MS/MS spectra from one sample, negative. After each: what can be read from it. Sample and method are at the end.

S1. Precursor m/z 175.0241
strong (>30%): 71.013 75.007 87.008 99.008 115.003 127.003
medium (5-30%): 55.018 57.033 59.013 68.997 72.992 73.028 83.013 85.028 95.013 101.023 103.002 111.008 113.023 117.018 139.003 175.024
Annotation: Best ion formula, uncertain: C6H7O6-. Energy setting: 27.5.

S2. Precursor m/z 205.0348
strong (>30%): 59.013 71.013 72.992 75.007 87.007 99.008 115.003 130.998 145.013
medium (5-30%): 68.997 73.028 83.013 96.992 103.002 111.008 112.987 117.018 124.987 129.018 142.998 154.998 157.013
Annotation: Best ion formula, uncertain: C7H9O7-. This spectrum alone may not be enough to confirm it. Energy setting: 27.5.

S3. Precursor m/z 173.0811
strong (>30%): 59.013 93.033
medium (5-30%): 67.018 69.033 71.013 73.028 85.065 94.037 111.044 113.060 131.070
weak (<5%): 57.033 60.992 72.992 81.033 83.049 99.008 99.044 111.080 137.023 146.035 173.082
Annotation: Best ion formula, uncertain: C8H13O4-. This spectrum alone may not be enough to confirm it. Energy setting: 27.5.

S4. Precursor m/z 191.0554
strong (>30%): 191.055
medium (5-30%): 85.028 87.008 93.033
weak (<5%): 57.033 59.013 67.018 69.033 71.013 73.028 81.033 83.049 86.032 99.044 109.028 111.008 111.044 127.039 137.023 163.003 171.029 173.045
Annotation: Best ion formula, uncertain: C7H11O6-. This spectrum alone may not be enough to confirm it. Energy setting: 27.5.

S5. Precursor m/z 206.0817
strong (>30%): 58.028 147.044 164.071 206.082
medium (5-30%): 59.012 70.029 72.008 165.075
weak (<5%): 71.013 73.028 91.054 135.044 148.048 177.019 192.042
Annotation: Best ion formula, uncertain: C11H12NO3-. This spectrum alone may not be enough to confirm it. Energy setting: 27.5.
Peaks: 206.082 = C11H12NO3- (precursor); 164.071 = C9H10NO2-; 147.044 = C9H7O2-

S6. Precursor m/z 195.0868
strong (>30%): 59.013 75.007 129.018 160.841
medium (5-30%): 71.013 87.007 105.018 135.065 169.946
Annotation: Best ion formula, uncertain: C7H15O6-. This spectrum alone may not be enough to confirm it. Energy setting: 27.5.

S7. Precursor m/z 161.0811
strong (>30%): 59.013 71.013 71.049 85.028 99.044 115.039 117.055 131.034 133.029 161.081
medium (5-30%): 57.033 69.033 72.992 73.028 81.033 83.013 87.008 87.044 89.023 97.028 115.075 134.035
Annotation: Precursor loses CH2O2 to 115.075, C2H6O to 115.039. Formula: undetermined. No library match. Energy setting: 27.5.

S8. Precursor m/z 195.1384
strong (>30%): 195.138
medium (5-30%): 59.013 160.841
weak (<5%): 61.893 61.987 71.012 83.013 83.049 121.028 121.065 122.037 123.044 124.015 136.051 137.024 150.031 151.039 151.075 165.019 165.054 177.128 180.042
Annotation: Best ion formula, uncertain: C12H19O2-. This spectrum alone may not be enough to confirm it. Energy setting: 27.5.

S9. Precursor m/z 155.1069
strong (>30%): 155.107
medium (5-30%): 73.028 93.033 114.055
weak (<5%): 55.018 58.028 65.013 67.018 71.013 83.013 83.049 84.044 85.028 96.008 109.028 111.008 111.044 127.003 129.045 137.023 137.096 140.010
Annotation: Precursor loses H2O to 137.096. Formula: undetermined. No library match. Energy setting: 27.5.

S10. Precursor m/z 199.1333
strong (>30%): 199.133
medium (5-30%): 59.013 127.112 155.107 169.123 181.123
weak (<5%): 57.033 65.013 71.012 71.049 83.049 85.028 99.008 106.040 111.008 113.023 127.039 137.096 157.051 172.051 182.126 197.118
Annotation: Precursor loses H2O to 181.123, CH2O to 169.123. Formula: undetermined. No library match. Energy setting: 27.5.

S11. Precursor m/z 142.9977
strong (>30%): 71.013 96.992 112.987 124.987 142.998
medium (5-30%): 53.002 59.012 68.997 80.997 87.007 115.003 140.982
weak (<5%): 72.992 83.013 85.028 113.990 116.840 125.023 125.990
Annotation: Precursor loses H2O to 124.987, CO to 115.003, CH2O to 112.987, CH2O2 to 96.992. Formula: undetermined. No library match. Energy setting: 27.5.

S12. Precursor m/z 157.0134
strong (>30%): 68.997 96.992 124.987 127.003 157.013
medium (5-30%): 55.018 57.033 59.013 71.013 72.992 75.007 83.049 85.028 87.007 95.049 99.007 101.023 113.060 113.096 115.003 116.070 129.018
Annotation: Precursor loses CO to 129.018, CH2O to 127.003, CH4O to 124.987, C2H4O2 to 96.992. Formula: undetermined. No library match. Energy setting: 27.5.

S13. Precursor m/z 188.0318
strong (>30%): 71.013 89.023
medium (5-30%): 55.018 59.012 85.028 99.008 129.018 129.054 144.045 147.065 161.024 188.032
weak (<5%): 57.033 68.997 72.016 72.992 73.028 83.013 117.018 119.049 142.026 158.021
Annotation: Tentative formulas, best first: C5H6N3O5- (score 0.70, explains 69%). Top candidate: [M-H]- of C5H7N3O5. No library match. Energy setting: 27.5.

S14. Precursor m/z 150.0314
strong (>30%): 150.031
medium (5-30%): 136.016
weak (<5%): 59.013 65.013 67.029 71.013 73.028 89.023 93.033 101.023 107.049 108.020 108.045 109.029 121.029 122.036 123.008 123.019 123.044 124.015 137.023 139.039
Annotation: C6H4N3O2-; most likely C6H5N3O2 as [M-H]-. No structure assigned. Energy setting: 27.5.
Peaks: 150.031 = C6H4N3O2- (precursor); 137.023 = C5H3N3O2-•; 124.015 = C4H2N3O2-; 123.019 = C5H3N2O2-; 123.008 = C4HN3O2-•; 122.036 = C5H4N3O-; 121.029 = C5H3N3O-•; 109.029 = C4H3N3O-•; 108.020 = C4H2N3O-; 93.033 = C4H3N3-•

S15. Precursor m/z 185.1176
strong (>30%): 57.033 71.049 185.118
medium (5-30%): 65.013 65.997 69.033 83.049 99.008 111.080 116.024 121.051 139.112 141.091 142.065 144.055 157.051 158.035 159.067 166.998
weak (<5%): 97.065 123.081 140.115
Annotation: Ion formula C10H17O3-; adduct and structure open. Energy setting: 27.5.

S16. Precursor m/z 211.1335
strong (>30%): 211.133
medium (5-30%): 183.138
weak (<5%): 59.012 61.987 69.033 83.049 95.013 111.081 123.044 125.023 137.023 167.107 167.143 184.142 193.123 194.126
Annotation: Best ion formula, uncertain: C12H19O3-. This spectrum alone may not be enough to confirm it. Energy setting: 27.5.
Peaks: 211.133 = C12H19O3- (precursor); 193.123 = C12H17O2-; 183.138 = C11H19O2-; 167.143 = C11H19O-; 167.107 = C10H15O2-

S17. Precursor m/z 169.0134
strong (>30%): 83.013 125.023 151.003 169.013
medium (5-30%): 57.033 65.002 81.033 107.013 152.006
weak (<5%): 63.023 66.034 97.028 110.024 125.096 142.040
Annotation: Precursor loses H2O to 151.003, CO2 to 125.023, C3H2O3 to 83.013. Formula: undetermined. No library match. Energy setting: 27.5.

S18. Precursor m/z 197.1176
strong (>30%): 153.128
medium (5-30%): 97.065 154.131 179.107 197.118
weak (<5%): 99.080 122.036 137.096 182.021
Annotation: Precursor loses H2O to 179.107, CO2 to 153.128. Formula: undetermined. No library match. Energy setting: 27.5.

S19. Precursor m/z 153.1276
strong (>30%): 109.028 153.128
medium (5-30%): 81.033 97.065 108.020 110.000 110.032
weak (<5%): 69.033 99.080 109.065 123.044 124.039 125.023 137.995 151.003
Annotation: Precursor loses C4H8 to 97.065. Formula: undetermined. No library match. Energy setting: 27.5.

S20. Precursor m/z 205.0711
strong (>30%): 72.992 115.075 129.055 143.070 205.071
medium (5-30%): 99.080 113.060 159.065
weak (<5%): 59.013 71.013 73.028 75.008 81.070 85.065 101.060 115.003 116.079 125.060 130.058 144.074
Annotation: Best ion formula, uncertain: C8H13O6-. This spectrum alone may not be enough to confirm it. Energy setting: 27.5.

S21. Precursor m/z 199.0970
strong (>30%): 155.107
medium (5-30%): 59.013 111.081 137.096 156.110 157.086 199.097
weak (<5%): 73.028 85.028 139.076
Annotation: Best ion formula, uncertain: C10H15O4-. This spectrum alone may not be enough to confirm it. Energy setting: 27.5.
Peaks: 199.097 = C10H15O4- (precursor); 157.086 = C8H13O3-; 155.107 = C9H15O2-; 137.096 = C9H13O-; 111.081 = C7H11O-

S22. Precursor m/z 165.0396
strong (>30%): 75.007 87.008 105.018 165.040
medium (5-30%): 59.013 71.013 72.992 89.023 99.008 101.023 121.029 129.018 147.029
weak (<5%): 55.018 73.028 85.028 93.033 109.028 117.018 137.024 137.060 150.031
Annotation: Best ion formula, uncertain: C5H9O6-. This spectrum alone may not be enough to confirm it. Energy setting: 27.5.

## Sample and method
Species named by the depositors: Dioscorea bulbifera
Instrument: Q Exactive
Dataset: Reference metabolome of Dioscorea bulbifera, several tissues, redundant spectra removed
